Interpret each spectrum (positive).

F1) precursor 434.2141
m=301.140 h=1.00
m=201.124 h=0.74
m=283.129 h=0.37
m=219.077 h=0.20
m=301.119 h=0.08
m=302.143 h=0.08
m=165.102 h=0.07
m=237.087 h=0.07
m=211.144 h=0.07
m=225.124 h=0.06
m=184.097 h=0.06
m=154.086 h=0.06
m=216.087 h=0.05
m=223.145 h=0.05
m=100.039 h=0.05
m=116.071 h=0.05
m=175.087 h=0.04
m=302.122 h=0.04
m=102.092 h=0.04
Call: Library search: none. Tentative formulas, best first: C18H32N3O9+ (93% of fragment height). Low-mass fragments fit 165.102 C9H13N2O+, 154.086 C8H12NO2+. RT = 148 s

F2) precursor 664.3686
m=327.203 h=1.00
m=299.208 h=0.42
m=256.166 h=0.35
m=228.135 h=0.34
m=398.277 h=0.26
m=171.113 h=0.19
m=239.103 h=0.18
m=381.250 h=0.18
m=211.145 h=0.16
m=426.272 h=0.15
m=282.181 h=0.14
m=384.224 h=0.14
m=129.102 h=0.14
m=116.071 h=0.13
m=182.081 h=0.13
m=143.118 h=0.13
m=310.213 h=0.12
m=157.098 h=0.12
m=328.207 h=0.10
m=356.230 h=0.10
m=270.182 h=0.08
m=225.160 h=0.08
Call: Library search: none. No formula scored well. Low-mass fragments fit 171.113 C8H15N2O2+, 157.098 C7H13N2O2+, 143.118 C7H15N2O+, 129.102 C6H13N2O+, 116.071 C5H10NO2+. RT = 160 s

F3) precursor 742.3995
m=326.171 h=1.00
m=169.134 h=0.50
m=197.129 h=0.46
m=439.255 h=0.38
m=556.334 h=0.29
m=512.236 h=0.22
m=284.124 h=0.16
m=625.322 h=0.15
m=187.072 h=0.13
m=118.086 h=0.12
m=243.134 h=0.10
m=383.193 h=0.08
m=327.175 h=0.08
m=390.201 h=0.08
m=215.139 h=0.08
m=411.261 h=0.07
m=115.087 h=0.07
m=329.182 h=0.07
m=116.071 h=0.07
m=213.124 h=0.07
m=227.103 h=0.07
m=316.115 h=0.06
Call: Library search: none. No formula scored well. Low-mass fragments fit 169.134 C9H17N2O+, 118.086 C5H12NO2+, 116.071 C5H10NO2+, 115.087 C5H11N2O+. RT = 175 s

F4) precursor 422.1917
m=422.192 h=1.00 = C20H28N3O7+ precursor
m=213.124 h=0.29 = C10H17N2O3+
m=247.119 h=0.08 = C11H19O6+
m=120.081 h=0.07 = C8H10N+
m=230.103 h=0.07 = C10H16NO5+
m=116.071 h=0.06 = C5H10NO2+
m=376.187 h=0.03 = C19H26N3O5+ (loss of CH2O2)
m=129.102 h=0.03 = C6H13N2O+
m=166.086 h=0.03 = C9H12NO2+
m=291.135 h=0.03 = C15H19N2O4+
m=100.039 h=0.03 = C4H6NO2+
m=128.071 h=0.03 = C6H10NO2+
m=110.071 h=0.03 = C5H8N3+
m=136.076 h=0.03 = C8H10NO+
m=309.106 h=0.02
m=211.144 h=0.02 = C11H19N2O2+
m=183.149 h=0.02 = C10H19N2O+
m=404.184 h=0.02
m=130.050 h=0.02 = C5H8NO3+
m=132.102 h=0.02 = C6H14NO2+
m=130.086 h=0.02 = C6H12NO2+
m=263.140 h=0.02 = C14H19N2O3+
Call: Likely formula C20H27N3O7 ([M+H]+, ion C20H28N3O7+). Estimated probability 0.71. RT = 167 s

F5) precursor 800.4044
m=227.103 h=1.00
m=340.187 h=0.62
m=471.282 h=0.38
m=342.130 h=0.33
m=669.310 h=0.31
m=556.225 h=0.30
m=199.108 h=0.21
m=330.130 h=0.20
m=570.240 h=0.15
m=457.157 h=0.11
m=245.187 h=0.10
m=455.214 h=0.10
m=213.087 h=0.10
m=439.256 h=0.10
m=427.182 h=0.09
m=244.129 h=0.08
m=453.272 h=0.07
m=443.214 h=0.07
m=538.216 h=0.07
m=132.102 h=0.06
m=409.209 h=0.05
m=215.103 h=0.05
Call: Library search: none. No formula scored well. Low-mass fragments fit 132.102 C6H14NO2+. RT = 185 s

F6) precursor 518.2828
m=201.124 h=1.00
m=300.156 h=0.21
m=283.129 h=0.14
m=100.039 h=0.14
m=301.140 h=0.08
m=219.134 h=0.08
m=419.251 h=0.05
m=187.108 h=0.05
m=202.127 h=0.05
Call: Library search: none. No formula scored well. Low-mass fragments fit 100.039 C4H6NO2+. RT = 142 s

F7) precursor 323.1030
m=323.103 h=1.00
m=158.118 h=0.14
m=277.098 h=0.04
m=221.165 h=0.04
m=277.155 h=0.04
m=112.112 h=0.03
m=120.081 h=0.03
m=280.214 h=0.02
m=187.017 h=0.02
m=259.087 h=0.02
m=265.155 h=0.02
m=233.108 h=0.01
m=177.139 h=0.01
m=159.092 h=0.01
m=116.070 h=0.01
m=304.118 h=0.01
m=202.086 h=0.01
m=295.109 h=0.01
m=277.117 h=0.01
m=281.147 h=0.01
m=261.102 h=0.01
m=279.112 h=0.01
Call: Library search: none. No formula scored well. Precursor loses CH2O2 to 277.098, CH2O2 + H2O to 259.087. Low-mass fragments fit 159.092 C10H11N2+, 158.118 C8H16NO2+, 120.081 C8H10N+, 116.070 C5H10NO2+, 112.112 C7H14N+. Commonly read as 120.081 (phenylalanine immonium), though other structures fit. RT = 171 s

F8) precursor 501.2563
m=301.140 h=1.00 = C13H21N2O6+
m=201.123 h=0.81 = C9H17N2O3+
m=283.129 h=0.48 = C13H19N2O5+
m=165.102 h=0.10 = C9H13N2O+
m=302.143 h=0.08
m=154.086 h=0.07 = C8H12NO2+
m=184.097 h=0.06 = C9H14NO3+
m=102.091 h=0.05 = C5H12NO+
m=100.039 h=0.04 = C4H6NO2+
m=202.127 h=0.04
m=284.133 h=0.04
Call: Likely formula C22H36N4O9 ([M+H]+, ion C22H37N4O9+). Estimated probability 0.84. RT = 173 s.
Possible structures for C22H36N4O9 [M+H]+ (probability): O=C1CCC(=O)OC(=O)CCC(=O)N(O)CCCCCNC(=O)CCC(=O)N(O)CCCCCN1 (in silico): 0.17 | something else: 0.83

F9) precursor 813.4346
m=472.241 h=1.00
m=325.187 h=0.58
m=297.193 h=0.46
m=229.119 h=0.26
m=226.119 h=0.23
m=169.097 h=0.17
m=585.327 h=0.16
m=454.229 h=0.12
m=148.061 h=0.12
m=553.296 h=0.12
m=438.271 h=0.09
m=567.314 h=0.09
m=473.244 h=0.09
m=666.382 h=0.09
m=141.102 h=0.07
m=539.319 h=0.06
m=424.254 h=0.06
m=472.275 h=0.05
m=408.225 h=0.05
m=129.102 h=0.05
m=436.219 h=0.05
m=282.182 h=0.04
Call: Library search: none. No formula scored well. Low-mass fragments fit 169.097 C8H13N2O2+, 148.061 C5H10NO4+, 141.102 C7H13N2O+. RT = 169 s

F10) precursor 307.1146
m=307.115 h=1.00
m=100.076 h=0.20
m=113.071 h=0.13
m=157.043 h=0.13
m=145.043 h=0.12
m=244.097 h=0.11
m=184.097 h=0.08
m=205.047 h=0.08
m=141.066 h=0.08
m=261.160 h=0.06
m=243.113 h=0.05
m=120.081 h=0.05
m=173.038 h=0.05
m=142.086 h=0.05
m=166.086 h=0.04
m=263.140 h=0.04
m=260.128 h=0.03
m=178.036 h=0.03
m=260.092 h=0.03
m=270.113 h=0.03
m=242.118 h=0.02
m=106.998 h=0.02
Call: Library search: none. Tentative formulas, best first: C12H23N2O3S2+ (67% of fragment height). Top candidate: [M+H]+ of C12H22N2O3S2. Assuming C12H23N2O3S2+: main product ions: 205.047 C7H13N2OS2+, 184.097 C9H14NO3+, 178.036 C6H12NOS2+, 173.038 C6H9N2O2S+, 166.086 C9H12NO2+, 157.043 C6H9N2OS+, 145.043 C5H9N2OS+, 142.086 C7H12NO2+, 141.066 C6H9N2O2+, 120.081 C8H10N+, 113.071 C5H9N2O+, 106.998 C3H7S2+, 100.076 C5H10NO+. RT = 176 s

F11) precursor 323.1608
m=277.155 h=1.00 = C15H21N2O3+ (loss of CH2O2)
m=166.086 h=0.23 = C9H12NO2+
m=120.081 h=0.19 = C8H10N+
m=130.086 h=0.16 = C6H12NO2+
m=231.149 h=0.10 = C14H19N2O+ (loss of C2H4O4)
m=278.159 h=0.10
m=240.123 h=0.09 = C12H18NO4+ (loss of C4H5NO)
m=323.161 h=0.08 = C16H23N2O5+ precursor
m=102.091 h=0.05 = C5H12NO+
Call: Likely formula C16H22N2O5 ([M+H]+, ion C16H23N2O5+). Estimated probability 0.78. RT = 143 s

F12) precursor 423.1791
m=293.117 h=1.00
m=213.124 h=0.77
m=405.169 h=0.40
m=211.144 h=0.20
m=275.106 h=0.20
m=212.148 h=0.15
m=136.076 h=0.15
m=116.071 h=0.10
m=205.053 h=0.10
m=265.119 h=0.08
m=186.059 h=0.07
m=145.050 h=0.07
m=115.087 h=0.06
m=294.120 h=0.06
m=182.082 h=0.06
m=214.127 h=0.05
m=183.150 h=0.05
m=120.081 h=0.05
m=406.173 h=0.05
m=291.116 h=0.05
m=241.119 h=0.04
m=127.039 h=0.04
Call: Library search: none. Tentative formulas, best first: C17H31N2O8S+ (90% of fragment height). Top candidate: [M+H]+ of C17H30N2O8S. Assuming C17H31N2O8S+: main product ions: 405.169 C17H29N2O7S+, 293.117 C11H21N2O5S+, 291.116 C15H19N2O2S+, 275.106 C11H19N2O4S+, 241.119 C11H17N2O4+, 213.124 C10H17N2O3+, 212.148 C12H22NS+, 211.144 C11H19N2O2+, 205.053 C8H13O4S+, 186.059 C8H12NO2S+, 183.150 C10H19N2O+, 182.082 C9H12NO3+, 145.050 C6H9O4+, 136.076 C8H10NO+, 127.039 C6H7O3+, 120.081 C8H10N+, 116.071 C5H10NO2+, 115.087 C5H11N2O+. Precursor loses H2O to 405.169. RT = 138 s

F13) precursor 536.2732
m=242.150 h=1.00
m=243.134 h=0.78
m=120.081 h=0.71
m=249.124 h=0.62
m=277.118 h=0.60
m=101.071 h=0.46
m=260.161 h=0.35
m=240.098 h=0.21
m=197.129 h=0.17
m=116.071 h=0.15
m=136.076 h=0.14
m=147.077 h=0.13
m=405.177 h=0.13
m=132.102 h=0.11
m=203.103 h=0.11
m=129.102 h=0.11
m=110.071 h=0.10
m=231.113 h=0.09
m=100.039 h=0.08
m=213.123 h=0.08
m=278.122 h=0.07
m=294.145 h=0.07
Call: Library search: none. No formula scored well. Low-mass fragments fit 147.077 C5H11N2O3+, 136.076 C8H10NO+, 132.102 C6H14NO2+, 129.102 C6H13N2O+, 120.081 C8H10N+, 116.071 C5H10NO2+, 110.071 C5H8N3+, 101.071 C4H9N2O+, 100.039 C4H6NO2+. Commonly read as 120.081 (phenylalanine immonium), though other structures fit. RT = 152 s

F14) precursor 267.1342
m=267.134 h=1.00 = C13H19N2O4+ precursor
m=139.050 h=0.96 = C6H7N2O2+
m=121.040 h=0.06 = C6H5N2O+
Call: Tentative composition C13H19N2O4+. Estimated probability 0.67. RT = 141 s

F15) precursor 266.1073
m=266.107 h=1.00 = C11H16N5OS+ precursor
m=182.050 h=0.72 = C6H8N5S+ (piece *Nc1nc(SC)nc2nc[nH]c12)
m=137.046 h=0.39 = C5H5N4O+
m=248.097 h=0.16 = C11H14N5S+ (loss of H2O)
m=231.070 h=0.05 = C11H11N4S+ (loss of H2O + NH3)
m=120.081 h=0.05 = C8H10N+
m=138.049 h=0.04
Call: [M+H]+ of C11H15N5OS, probably CSc1nc(NCC=C(C)CO)c2[nH]cnc2n1. Estimated probability 0.76. RT = 174 s.
Possible structures for C11H15N5OS [M+H]+ (probability): CSc1nc(NCC=C(C)CO)c2[nH]cnc2n1: 0.76 | something else: 0.24

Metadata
Organism: Chitinophaga sp. YR573
MS platform: Q Exactive
Run details: material: culture supernatant; method: C18 reverse phase, positive mode, Q Exactive; medium: R2A; strain: Chitinophaga sp. YR573; extract: methanol-water (1:1)
Study: Populus trees 153 microbial isolates
MassIVE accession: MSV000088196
